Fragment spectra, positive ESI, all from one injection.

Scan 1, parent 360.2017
1. 54.0579, 0.67
2. 88.1122, 1.00 <C5H14N+>
3. 97.0645, 0.91 <C6H9O+>
4. 99.0437, 0.79 <C5H7O2+>
5. 290.7755, 0.57
6. 337.8482, 0.63
What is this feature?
Best ion formula, uncertain: C17H30NO7+. A better scan would help confirm this. (p = 0.69) The spectrum may be mixed. It comes off at 1729 s. CE 30.

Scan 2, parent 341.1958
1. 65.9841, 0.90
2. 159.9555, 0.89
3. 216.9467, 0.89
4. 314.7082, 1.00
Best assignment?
Best ion formula, uncertain: C18H29O6+. A better scan would help confirm this. Some main peaks are unassigned, so the spectrum may be mixed. The spectrum may be mixed. It comes off at 1728 s. CE 30.

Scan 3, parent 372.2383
1. 66.9669, 0.30
2. 74.0963, 0.46 <C4H12N+>
3. 88.1120, 1.00 <C5H14N+>
4. 169.0865, 0.44 <C9H13O3+>
5. 246.2054, 0.35 <C13H28NO3+>
6. 337.2301, 0.32
What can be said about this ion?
Best ion formula, uncertain: C19H34NO6+. Another ion of the same compound would help confirm this. (p = 0.57) The spectrum may be mixed. It comes off at 1726 s. CE 30.

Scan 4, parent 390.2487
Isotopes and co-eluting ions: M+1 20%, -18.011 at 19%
1. 74.0963, 0.52 <C4H12N+>
2. 88.1119, 1.00 <C5H14N+>
3. 97.0648, 0.41 <C6H9O+>
4. 124.9553, 0.43
5. 137.0963, 0.50 <C9H13O+>
Best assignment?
Best ion formula, uncertain: C19H36NO7+. A better scan would help confirm this. (p = 0.83). It comes off at 1726 s. CE 30.

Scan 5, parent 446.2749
1. 88.1122, 1.00 <C5H14N+>
2. 102.1278, 0.33 <C6H16N+>
3. 113.0591, 0.37 <C6H9O2+>
4. 284.0788, 0.26
5. 292.1676, 0.28
6. 338.8257, 0.30
7. 362.7708, 0.29
What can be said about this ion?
Best ion formula, uncertain: C22H40NO8+. A better scan would help confirm this. (p = 0.89) The spectrum may be mixed. It comes off at 1729 s. CE 30.

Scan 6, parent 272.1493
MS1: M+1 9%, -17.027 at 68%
1. 111.0438, 0.84 <C6H7O2+>
2. 120.0757, 0.34
3. 167.1067, 1.00 <C10H15O2+>
4. 183.7934, 0.39
5. 219.0997, 0.40
6. 237.1104, 0.45
Annotation?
Best ion formula, uncertain: C13H22NO5+. A better scan would help confirm this. (p = 0.90). It comes off at 1729 s. CE 30.

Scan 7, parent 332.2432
1. 99.0445, 1.00 <C5H7O2+>
2. 123.0801, 0.74 <C8H11O+>
3. 169.0846, 0.91
4. 209.0668, 0.75
Best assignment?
Best ion formula, uncertain: C17H34NO5+. A better scan would help confirm this. (p = 0.87) The spectrum may be mixed. It comes off at 1729 s. CE 30.

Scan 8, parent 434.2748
1. 59.0605, 0.32
2. 74.0963, 1.00 <C4H12N+>
3. 88.1118, 0.61 <C5H14N+>
4. 97.0647, 0.42 <C6H9O+>
5. 99.0440, 0.34 <C5H7O2+>
6. 123.0801, 0.36 <C8H11O+>
7. 145.8114, 0.29
8. 169.0859, 0.39 <C9H13O3+>
What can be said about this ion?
Best ion formula, uncertain: C21H40NO8+. A better scan would help confirm this. (p = 0.83) The spectrum may be mixed. It comes off at 1727 s. CE 30.

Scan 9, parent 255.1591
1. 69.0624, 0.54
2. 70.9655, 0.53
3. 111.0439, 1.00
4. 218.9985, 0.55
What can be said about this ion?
Best ion formula, uncertain: C14H23O4+. A better scan would help confirm this. Some main peaks are unassigned, so the spectrum may be mixed. The spectrum may be mixed. It comes off at 1726 s. CE 30.

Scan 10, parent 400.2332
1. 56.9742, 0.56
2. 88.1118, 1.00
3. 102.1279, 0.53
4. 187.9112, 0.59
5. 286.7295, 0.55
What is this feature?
Best ion formula, uncertain: C20H34NO7+. A better scan would help confirm this. Some main peaks are unassigned, so the spectrum may be mixed. The spectrum may be mixed. It comes off at 1727 s. CE 30.

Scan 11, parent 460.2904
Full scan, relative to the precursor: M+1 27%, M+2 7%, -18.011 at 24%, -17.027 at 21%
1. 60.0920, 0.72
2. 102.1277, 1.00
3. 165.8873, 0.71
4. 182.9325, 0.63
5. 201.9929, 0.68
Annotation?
Best ion formula, uncertain: C23H42NO8+. A better scan would help confirm this. Some main peaks are unassigned, so the spectrum may be mixed. It comes off at 1726 s. CE 30.

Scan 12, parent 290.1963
1. 101.0598, 0.31 <C5H9O2+>
2. 127.0749, 0.34 <C7H11O2+>
3. 133.0884, 0.22
4. 169.0865, 1.00
5. 185.1171, 0.30 <C10H17O3+>
6. 216.8002, 0.22
7. 227.1281, 0.39 <C12H19O4+ loss of C2H9NO>
What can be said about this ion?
Best ion formula, uncertain: C14H28NO5+. (p = 0.84) The spectrum may be mixed. It comes off at 1726 s. CE 30.

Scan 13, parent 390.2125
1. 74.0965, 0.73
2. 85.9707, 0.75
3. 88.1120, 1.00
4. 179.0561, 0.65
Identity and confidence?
Best ion formula, uncertain: C18H32NO8+. A better scan would help confirm this. (p = 0.80) The spectrum may be mixed. It comes off at 1729 s. CE 30.

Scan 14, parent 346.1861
1. 88.1123, 1.00 <C5H14N+>
2. 99.0441, 0.85 <C5H7O2+>
3. 113.0603, 0.75 <C6H9O2+>
4. 194.7897, 0.67
Annotation?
Best ion formula, uncertain: C16H28NO7+. (p = 0.72) The spectrum may be mixed. It comes off at 1728 s. CE 30.

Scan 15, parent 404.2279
1. 88.1120, 1.00 <C5H14N+>
2. 95.0860, 0.31 <C7H11+>
3. 99.0440, 0.36 <C5H7O2+>
4. 123.0808, 0.38 <C8H11O+>
Best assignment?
Best ion formula, uncertain: C19H34NO8+. A better scan would help confirm this. (p = 0.71) The spectrum may be mixed. It comes off at 1729 s. CE 30.

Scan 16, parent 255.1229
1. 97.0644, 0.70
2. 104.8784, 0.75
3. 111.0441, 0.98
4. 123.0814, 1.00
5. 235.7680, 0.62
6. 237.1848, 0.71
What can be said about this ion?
Best ion formula, uncertain: C13H19O5+. A better scan would help confirm this. The spectrum may be mixed. It comes off at 1730 s. CE 30.

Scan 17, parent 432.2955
1. 71.9011, 0.24
2. 74.0964, 0.35 <C4H12N+>
3. 88.1122, 1.00 <C5H14N+>
4. 99.0440, 0.32 <C5H7O2+>
5. 123.0815, 0.29
6. 376.3802, 0.23
Which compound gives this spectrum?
Best ion formula, uncertain: C22H42NO7+. A better scan would help confirm this. (p = 0.71) The spectrum may be mixed. It comes off at 1729 s. CE 30.

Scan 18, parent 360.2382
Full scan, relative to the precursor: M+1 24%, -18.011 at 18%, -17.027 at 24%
1. 58.9110, 0.33
2. 88.1121, 1.00 <C5H14N+>
3. 101.0604, 0.37 <C5H9O2+>
4. 221.9673, 0.36
What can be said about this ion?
Best ion formula, uncertain: C18H34NO6+. (p = 0.54). It comes off at 1727 s. CE 30.

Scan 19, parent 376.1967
1. 74.0965, 0.60 <C4H12N+>
2. 88.1119, 0.78 <C5H14N+>
3. 97.0649, 0.92 <C6H9O+>
4. 99.0439, 1.00 <C5H7O2+>
5. 123.0810, 0.59 <C8H11O+>
6. 136.0926, 0.51
7. 157.0866, 0.70 <C8H13O3+>
8. 221.9357, 0.52
What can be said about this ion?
Best ion formula, uncertain: C17H30NO8+. (p = 0.62) The spectrum may be mixed. It comes off at 1730 s. CE 30.

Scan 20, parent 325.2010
1. 123.0804, 1.00 <C8H11O+>
2. 137.0966, 0.74 <C9H13O+>
3. 167.0078, 0.89
4. 265.8527, 0.74
What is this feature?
Composition C18H29O5+; not identified further. A better scan would help confirm this. (p = 0.94) The spectrum may be mixed. It comes off at 1728 s. CE 30.
Chance of each structure for C18H28O5 [M+H]+: CC(C)CC1C(=O)OC2OC3(C)CCC4C(C)CCC1C24OO3: 0.33; C=C(C)OC1OC2OC3(C)CCC4C(C)CCC(C1C)C24OO3: 0.05; CC(C)C1C(=O)OC2OC3(C)CCC4C(C)CCC1(C)C24OO3: 0.03; none of these: 0.59

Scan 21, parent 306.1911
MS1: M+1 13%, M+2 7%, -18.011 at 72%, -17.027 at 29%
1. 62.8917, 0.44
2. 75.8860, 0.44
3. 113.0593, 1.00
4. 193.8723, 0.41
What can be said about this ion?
Best ion formula, uncertain: C14H28NO6+. Some main peaks are unassigned, so the spectrum may be mixed. It comes off at 1727 s. CE 30.

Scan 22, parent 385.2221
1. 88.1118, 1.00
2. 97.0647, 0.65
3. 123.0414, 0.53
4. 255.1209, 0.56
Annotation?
Best ion formula, uncertain: C20H33O7+. A better scan would help confirm this. Some main peaks are unassigned, so the spectrum may be mixed. The spectrum may be mixed. It comes off at 1728 s. CE 30.

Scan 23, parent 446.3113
1. 74.0964, 0.32 <C4H12N+>
2. 88.1121, 1.00 <C5H14N+>
3. 99.0950, 0.31
4. 116.0103, 0.30
5. 195.1428, 0.27
Best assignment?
Best ion formula, uncertain: C23H44NO7+. A better scan would help confirm this. (p = 0.72) The spectrum may be mixed. It comes off at 1726 s. CE 30.

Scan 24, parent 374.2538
1. 74.0967, 0.63 <C4H12N+>
2. 88.1121, 1.00 <C5H14N+>
3. 113.0589, 0.32 <C6H9O2+>
4. 123.0811, 0.40 <C8H11O+>
5. 146.1759, 0.32
Which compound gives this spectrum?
Best ion formula, uncertain: C19H36NO6+. (p = 0.89) The spectrum may be mixed. It comes off at 1726 s. CE 30.

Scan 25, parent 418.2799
1. 54.9195, 0.45
2. 57.0221, 0.49
3. 74.0966, 1.00 <C4H12N+>
4. 88.1121, 0.94 <C5H14N+>
5. 97.0648, 0.55 <C6H9O+>
6. 113.0590, 0.47 <C6H9O2+>
7. 134.8373, 0.48
8. 194.1423, 0.46
Annotation?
Composition C21H40NO7+; not identified further. A better scan would help confirm this. (p = 0.91) The spectrum may be mixed. It comes off at 1729 s. CE 30.

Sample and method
Mass spectrometer: Thermo Orbitrap ID-X Tribrid
Run type: pooled QC
Method: positive mode lipidomics, C18
Sample: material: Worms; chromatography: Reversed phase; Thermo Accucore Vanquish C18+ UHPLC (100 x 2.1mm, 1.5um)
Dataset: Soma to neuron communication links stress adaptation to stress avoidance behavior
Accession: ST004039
